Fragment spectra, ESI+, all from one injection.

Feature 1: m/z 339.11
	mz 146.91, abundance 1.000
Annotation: Ion formula probably C16H19O8+. The call may need more than this one scan. RT 12.8 min. Energy setting: 35.

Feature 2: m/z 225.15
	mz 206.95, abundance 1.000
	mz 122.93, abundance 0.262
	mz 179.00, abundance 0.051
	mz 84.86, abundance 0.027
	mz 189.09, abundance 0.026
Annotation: Ion formula probably C13H21O3+. The call may need more than this one scan. RT 11.6 min. Energy setting: 35.

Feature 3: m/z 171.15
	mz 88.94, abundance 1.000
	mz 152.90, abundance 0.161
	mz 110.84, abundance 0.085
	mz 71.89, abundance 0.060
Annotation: Ion formula probably C9H19N2O+. The call may need more than this one scan. RT 11.6 min. Energy setting: 35.

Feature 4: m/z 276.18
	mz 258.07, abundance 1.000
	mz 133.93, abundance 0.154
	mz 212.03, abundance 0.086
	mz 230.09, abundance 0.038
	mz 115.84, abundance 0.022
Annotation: Ion formula probably C13H26NO5+. The call may need more than this one scan. RT 11.0 min. Energy setting: 35.

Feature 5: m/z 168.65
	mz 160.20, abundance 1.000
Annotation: Likely multiply charged ion. Another ion of the same compound would help confirm this. RT 11.2 min. Energy setting: 35.

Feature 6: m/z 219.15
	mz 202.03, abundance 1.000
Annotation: Ion formula probably C13H19N2O+. The call may need more than this one scan. RT 12.3 min. Energy setting: 35.

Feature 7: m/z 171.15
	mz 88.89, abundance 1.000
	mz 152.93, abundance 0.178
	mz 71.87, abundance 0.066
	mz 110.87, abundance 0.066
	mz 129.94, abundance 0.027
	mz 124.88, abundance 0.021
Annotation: Ion formula probably C9H19N2O+. The call may need more than this one scan. RT 9.3 min. Energy setting: 35.

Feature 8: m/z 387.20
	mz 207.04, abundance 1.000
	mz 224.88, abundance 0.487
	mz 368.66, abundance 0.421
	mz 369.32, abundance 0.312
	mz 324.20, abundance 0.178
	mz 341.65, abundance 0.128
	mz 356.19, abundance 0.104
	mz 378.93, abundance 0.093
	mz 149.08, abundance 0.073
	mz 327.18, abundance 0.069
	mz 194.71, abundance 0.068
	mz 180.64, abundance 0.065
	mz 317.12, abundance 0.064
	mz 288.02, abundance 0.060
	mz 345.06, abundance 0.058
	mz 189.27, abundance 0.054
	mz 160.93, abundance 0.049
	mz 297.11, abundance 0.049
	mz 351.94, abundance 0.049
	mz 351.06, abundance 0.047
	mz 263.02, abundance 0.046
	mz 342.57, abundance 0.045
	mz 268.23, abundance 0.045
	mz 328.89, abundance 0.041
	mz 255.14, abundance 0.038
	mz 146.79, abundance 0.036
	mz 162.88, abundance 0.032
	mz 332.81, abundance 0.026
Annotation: Ion formula probably C19H31O8+. The call may need more than this one scan. RT 11.3 min. Energy setting: 35.

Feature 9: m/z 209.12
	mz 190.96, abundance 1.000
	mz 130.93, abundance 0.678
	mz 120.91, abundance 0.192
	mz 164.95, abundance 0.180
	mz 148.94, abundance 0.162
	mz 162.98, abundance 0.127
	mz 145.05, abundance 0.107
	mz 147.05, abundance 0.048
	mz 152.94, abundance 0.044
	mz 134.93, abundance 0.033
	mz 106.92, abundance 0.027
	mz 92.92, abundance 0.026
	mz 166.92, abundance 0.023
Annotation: Ion formula probably C12H17O3+. The call may need more than this one scan. RT 10.0 min. Energy setting: 35.

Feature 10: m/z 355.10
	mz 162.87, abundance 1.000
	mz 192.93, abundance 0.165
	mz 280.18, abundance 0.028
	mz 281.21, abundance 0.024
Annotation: Ion formula probably C16H19O9+. The call may need more than this one scan. RT 11.3 min. Energy setting: 35.

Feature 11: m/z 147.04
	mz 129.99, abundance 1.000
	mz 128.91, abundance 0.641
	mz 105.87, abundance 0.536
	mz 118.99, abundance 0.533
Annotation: Ion formula probably C9H7O2+. The call may need more than this one scan. RT 12.9 min. Energy setting: 35.

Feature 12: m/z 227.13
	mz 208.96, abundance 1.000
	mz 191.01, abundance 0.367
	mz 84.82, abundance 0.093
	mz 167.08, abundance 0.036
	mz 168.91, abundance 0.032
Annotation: Ion formula probably C12H19O4+. The call may need more than this one scan. RT 11.4 min. Energy setting: 35.

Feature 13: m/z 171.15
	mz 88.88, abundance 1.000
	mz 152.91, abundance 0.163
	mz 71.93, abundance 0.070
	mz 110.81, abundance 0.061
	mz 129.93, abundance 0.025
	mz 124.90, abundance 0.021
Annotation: Ion formula probably C9H19N2O+. The call may need more than this one scan. RT 9.8 min. Energy setting: 35.

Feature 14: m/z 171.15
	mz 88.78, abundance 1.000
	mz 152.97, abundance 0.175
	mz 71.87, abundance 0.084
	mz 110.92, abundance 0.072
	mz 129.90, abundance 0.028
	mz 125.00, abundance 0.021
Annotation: Ion formula probably C9H19N2O+. The call may need more than this one scan. RT 11.0 min. Energy setting: 35.

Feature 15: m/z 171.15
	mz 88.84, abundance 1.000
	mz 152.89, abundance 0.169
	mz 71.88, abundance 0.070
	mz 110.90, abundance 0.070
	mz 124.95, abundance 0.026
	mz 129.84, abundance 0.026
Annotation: Ion formula probably C9H19N2O+. The call may need more than this one scan. RT 12.2 min. Energy setting: 35.

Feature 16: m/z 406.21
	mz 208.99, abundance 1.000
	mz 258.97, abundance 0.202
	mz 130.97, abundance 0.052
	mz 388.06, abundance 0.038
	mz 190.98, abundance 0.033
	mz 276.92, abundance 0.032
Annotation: Ion formula probably C18H32NO9+. The call may need more than this one scan. RT 10.0 min. Energy setting: 35.

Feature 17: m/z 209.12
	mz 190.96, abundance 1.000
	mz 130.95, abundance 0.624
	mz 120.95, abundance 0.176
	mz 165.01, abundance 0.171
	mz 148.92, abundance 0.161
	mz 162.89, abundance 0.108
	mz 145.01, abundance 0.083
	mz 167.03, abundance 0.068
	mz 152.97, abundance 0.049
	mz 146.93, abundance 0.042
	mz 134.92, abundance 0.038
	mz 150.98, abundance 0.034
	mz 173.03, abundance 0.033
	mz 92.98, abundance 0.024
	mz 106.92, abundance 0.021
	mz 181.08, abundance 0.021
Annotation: Ion formula probably C12H17O3+. The call may need more than this one scan. RT 10.6 min. Energy setting: 35.

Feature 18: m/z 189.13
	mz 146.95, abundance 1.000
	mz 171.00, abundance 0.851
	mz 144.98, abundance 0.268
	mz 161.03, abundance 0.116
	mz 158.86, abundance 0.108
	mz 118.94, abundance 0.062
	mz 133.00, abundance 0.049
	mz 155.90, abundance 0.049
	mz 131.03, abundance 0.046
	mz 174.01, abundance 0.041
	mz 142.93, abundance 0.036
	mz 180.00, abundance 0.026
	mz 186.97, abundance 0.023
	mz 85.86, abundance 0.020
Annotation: Ion formula probably C13H17O+. The call may need more than this one scan. RT 11.7 min. Energy setting: 35.

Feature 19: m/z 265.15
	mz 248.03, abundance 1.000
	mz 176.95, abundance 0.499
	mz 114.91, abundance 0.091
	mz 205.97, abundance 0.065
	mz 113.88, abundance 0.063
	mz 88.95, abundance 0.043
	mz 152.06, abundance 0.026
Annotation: Ion formula probably C14H21N2O3+. The call may need more than this one scan. RT 9.6 min. Energy setting: 35.

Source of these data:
Organism listed for the study: Solanum lycopersicum
MS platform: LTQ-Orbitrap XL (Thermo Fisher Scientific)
Run details: tissue: fruit; dev stage: stage 3 fruit; organism: Solanum lycopersicum; isolate: KTP001
Data set: Comparison of tomato fruit metabolites among fruit maturation
